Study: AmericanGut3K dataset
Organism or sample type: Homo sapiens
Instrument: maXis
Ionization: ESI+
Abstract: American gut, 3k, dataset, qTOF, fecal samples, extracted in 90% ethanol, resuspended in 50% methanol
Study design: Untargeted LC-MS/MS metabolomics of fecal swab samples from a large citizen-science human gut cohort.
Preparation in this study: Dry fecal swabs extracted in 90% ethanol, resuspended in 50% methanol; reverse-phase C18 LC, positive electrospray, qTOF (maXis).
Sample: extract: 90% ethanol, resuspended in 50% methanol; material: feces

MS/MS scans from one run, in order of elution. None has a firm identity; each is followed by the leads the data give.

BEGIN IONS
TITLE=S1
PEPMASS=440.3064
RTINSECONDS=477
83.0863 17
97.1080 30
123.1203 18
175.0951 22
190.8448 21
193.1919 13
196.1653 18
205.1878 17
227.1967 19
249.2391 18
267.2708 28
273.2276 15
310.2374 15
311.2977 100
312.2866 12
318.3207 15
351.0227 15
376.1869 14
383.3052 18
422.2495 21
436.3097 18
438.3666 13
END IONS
By mass alone: 83.0863 C6H11+.

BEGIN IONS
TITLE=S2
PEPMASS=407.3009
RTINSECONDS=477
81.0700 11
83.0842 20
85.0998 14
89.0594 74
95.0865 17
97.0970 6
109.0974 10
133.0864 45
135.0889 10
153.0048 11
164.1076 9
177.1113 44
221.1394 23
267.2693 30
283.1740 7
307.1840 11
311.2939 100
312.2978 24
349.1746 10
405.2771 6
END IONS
Best ion formula, uncertain: C21H43O7+. A better scan would help confirm this. (p = 0.71).
Assigned peaks: 311.2939: C20H39O2+ (CH4O5 lost); 283.1740: C12H27O7+; 267.2693: C18H35O+; 89.0594: C4H9O2+; 81.0700: C6H9+

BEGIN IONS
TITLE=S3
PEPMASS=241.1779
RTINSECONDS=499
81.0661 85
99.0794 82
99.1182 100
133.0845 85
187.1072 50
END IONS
Best ion formula, uncertain: C14H25O3+. A better scan would help confirm this.
